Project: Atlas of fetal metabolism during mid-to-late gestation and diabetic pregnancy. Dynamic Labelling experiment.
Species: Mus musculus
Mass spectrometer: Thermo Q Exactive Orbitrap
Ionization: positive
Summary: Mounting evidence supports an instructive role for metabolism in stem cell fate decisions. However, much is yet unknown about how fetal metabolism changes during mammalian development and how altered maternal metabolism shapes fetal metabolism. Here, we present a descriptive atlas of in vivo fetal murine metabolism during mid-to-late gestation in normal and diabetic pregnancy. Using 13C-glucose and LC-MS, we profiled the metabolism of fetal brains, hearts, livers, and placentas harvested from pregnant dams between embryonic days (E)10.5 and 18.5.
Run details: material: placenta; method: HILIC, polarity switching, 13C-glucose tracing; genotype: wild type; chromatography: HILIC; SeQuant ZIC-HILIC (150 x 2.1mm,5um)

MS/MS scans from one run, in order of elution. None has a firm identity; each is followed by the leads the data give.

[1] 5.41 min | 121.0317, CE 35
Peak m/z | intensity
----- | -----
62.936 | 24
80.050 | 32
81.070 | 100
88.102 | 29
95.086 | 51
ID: Ion formula probably C4H9O2S+. Some main peaks are unassigned, so the spectrum may be mixed.

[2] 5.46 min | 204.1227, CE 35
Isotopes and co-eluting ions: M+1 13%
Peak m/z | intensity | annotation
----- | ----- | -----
60.082 | 11 | C3H10N+
84.045 | 3 | 
85.029 | 100 | C4H5O2+
98.060 | 2 | 
101.017 | 3 | 
126.055 | 8 | C6H8NO2+
138.055 | 9 | C7H8NO2+
144.065 | 5 | C6H10NO3+
144.102 | 5 | C7H14NO2+
145.049 | 12 | C6H9O4+
158.129 | 5 | 
204.121 | 18 | 
ID: Tentatively Acetylcarnitine, CC(=O)OC(CC(=O)O)C[N+](C)(C)C or a related isomer (C9H18NO4, [M]+). (p = 0.58).
Ranked candidates for C9H18NO4 [M+H]+: Acetylcarnitine, CC(=O)OC(CC(=O)O)C[N+](C)(C)C 0.30; none of these 0.70

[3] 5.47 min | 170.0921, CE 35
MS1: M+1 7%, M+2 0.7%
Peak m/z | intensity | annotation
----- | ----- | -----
83.061 | 3 | 
96.069 | 3 | 
97.076 | 2 | 
109.076 | 16 | C6H9N2+
124.087 | 100 | C6H10N3+
170.092 | 21 | precursor
ID: Likely 1-Methyl-L-histidine, Cn1cnc(CC(N)C(=O)O)c1 (C7H11N3O2, [M+H]+). (p = 0.79).
Ranked candidates for C7H11N3O2 [M+H]+: 1-Methyl-L-histidine, Cn1cnc(CC(N)C(=O)O)c1 0.79; 3-methylhistidine, Cn1cncc1CC(N)C(=O)O 0.04; none of these 0.17

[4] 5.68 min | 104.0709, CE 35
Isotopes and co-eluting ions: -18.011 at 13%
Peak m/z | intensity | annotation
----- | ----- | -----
56.050 | 6 | C3H6N+
58.066 | 100 | C3H8N+
61.011 | 7 | 
62.930 | 15 | 
86.061 | 19 | C4H8NO+
104.071 | 40 | precursor
ID: Likely formula C4H9NO2 ([M+H]+, ion C4H10NO2+). (p = 0.77).
Ranked candidates for C4H9NO2 [M+H]+: N-Ethylglycine, CCNCC(=O)O 0.11; Dimethylglycine, CN(C)CC(=O)O 0.04; 3-amino-1-hydroxybutan-2-one, CC(N)C(=O)CO 0.04; none of these 0.81

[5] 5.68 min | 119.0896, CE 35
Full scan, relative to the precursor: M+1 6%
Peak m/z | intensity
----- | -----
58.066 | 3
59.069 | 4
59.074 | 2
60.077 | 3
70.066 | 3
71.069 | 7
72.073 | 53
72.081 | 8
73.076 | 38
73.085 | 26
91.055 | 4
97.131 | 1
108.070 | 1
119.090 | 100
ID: Losses from the precursor: CH2O2 to 73.085.

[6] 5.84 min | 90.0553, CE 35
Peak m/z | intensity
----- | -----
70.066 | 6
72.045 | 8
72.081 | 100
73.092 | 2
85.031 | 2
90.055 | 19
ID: Ion formula C3H8NO2+; adduct and structure open. Some main peaks are unassigned, so the spectrum may be mixed.

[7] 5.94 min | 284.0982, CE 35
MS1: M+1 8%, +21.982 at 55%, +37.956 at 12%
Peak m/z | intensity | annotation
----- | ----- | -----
110.071 | 5 | C5H8N3+
152.057 | 100 | C5H6N5O+
ID: Tentatively Guanosine, Nc1nc2c(ncn2C2OC(CO)C(O)C2O)c(=O)[nH]1 or a related isomer (C10H13N5O5, [M+H]+). Likely class: Purine nucleosides. (p = 0.57).
Ranked candidates for C10H13N5O5 [M+H]+: Guanosine, Nc1nc2c(ncn2C2OC(CO)C(O)C2O)c(=O)[nH]1 0.18; none of these 0.82

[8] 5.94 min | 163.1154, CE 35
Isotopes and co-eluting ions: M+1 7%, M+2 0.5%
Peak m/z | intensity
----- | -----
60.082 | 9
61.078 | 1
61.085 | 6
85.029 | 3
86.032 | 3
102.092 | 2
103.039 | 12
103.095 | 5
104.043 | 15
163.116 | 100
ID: Ion formula C7H16NO3+; adduct and structure open. What was isolated is the M+1 isotope of that ion.

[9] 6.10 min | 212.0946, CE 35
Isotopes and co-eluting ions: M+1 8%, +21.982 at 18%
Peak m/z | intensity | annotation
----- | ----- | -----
58.066 | 1 | C3H8N+
59.050 | 1 | C3H7O+
72.081 | 5 | C4H10N+
88.076 | 1 | C4H10NO+
90.092 | 14 | C4H12NO+
123.011 | 8 | C3H7O3S+
141.022 | 1 | C3H9O4S+
164.037 | 1 | C5H10NO3S+
168.069 | 5 | C5H14NO3S+
212.095 | 100 | precursor
ID: Ion formula C7H18NO4S+; adduct and structure open. (p = 1.00).
Ranked candidates for C7H17NO4S [M+H]+: C[N+](C)(CCO)CCCS(=O)(=O)[O-] 0.30; none of these 0.70

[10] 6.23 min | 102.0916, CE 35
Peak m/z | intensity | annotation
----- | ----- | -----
57.911 | 4 | 
58.066 | 100 | C3H8N+
68.060 | 4 | 
75.999 | 4 | 
86.032 | 24 | 
86.060 | 8 | C4H8NO+
ID: Ion formula probably C5H12NO+. (p = 0.88)

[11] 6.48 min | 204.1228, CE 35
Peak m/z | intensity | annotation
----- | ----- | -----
72.045 | 14 | C3H6NO+
76.040 | 9 | C2H6NO2+
84.045 | 48 | C4H6NO+
85.029 | 100 | C4H5O2+
90.055 | 10 | C3H8NO2+
101.017 | 61 | 
115.051 | 12 | 
126.055 | 39 | C6H8NO2+
132.077 | 17 | 
138.055 | 68 | C7H8NO2+
144.066 | 29 | C6H10NO3+
145.050 | 15 | C6H9O4+
186.088 | 20 | 
204.124 | 17 | precursor
ID: Tentatively Acetylcarnitine, CC(=O)OC(CC(=O)O)C[N+](C)(C)C or a related isomer (C9H18NO4, [M]+). (p = 0.53) The spectrum may be mixed.
Ranked candidates for C9H18NO4 [M+H]+: Acetylcarnitine, CC(=O)OC(CC(=O)O)C[N+](C)(C)C 0.30; none of these 0.70

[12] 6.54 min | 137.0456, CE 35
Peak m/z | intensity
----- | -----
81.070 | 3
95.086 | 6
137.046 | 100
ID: Likely formula C5H4N4O ([M+H]+, ion C5H5N4O+).

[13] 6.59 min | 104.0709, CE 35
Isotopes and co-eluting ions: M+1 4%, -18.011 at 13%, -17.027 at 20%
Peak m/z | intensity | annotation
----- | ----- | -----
56.050 | 5 | C3H6N+
57.034 | 6 | C3H5O+
58.066 | 100 | C3H8N+
60.081 | 5 | C3H10N+
61.011 | 7 | 
86.060 | 37 | C4H8NO+
104.071 | 41 | precursor
ID: Tentatively 3-aminoisobutanoic acid, CC(CN)C(=O)O or a related isomer (C4H9NO2, [M+H]+). (p = 0.58).
Ranked candidates for C4H9NO2 [M+H]+: 3-aminoisobutanoic acid, CC(CN)C(=O)O 0.35; none of these 0.65

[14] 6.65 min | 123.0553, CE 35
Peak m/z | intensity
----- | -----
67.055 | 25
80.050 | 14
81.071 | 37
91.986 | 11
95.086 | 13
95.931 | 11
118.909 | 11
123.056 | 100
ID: Ion formula C6H7N2O+; adduct and structure open. The spectrum may be mixed.

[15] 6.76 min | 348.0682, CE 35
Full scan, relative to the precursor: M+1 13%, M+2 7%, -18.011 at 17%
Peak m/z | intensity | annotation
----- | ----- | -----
54.643 | 16 | 
91.860 | 24 | 
119.377 | 22 | 
130.464 | 20 | 
136.062 | 100 | C5H6N5+
ID: Tentatively adenosine 5'-monophosphate, Nc1ncnc2c1ncn2C1OC(COP(=O)(O)O)C(O)C1O or a related isomer (C10H14N5O7P, [M+H]+). A better scan would help confirm this. (p = 0.54).
Ranked candidates for C10H14N5O7P [M+H]+: adenosine 5'-monophosphate, Nc1ncnc2c1ncn2C1OC(COP(=O)(O)O)C(O)C1O 0.40; 2'-Adenylic acid, Nc1ncnc2c1ncn2C1OC(CO)C(O)C1OP(=O)(O)O 0.10; 7-(5-O-phosphono-ribofuranosyl)-7H-purin-2-amine, N=c1nc2ncn(C3OC(COP(=O)(O)O)C(O)C3O)c2c[nH]1 0.03; 3'-AMP, Nc1ncnc2c1ncn2C1OC(CO)C(OP(=O)(O)O)C1O 0.03; none of these 0.44
